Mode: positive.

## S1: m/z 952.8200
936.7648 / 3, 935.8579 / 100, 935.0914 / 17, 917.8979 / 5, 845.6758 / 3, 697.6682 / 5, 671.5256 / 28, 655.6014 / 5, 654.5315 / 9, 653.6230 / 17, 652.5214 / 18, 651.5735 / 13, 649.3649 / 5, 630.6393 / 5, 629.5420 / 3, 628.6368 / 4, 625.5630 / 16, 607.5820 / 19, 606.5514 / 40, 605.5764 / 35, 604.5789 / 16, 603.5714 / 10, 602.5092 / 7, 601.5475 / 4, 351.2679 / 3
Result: Ion formula probably C61H108NO6+. What was isolated is the M+2 isotope of that ion. RT = 69.9 min

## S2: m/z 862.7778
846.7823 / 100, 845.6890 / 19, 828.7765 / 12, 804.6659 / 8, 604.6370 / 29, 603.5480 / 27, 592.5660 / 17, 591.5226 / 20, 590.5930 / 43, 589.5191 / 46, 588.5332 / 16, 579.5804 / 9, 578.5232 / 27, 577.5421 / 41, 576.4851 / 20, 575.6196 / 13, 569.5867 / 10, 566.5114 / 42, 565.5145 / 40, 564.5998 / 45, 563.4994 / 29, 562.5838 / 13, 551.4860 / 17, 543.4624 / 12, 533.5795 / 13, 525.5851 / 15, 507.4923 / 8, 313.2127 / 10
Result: Ion formula probably C54H102NO6+. What was isolated is the M+2 isotope of that ion. RT = 70.0 min

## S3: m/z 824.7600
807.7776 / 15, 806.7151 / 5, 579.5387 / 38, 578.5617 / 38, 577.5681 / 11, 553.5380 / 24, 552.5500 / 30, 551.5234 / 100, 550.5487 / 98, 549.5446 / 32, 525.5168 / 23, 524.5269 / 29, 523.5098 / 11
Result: Ion formula probably C51H100NO6+. What was isolated is the M+2 isotope of that ion. RT = 69.9 min

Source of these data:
Sample origin: Mus musculus
MS platform: LTQ Orbitrap Velos
Preparation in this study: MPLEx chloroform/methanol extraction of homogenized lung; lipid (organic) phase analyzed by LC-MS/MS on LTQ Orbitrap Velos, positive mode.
Time: 2 days
Material: lung
Method: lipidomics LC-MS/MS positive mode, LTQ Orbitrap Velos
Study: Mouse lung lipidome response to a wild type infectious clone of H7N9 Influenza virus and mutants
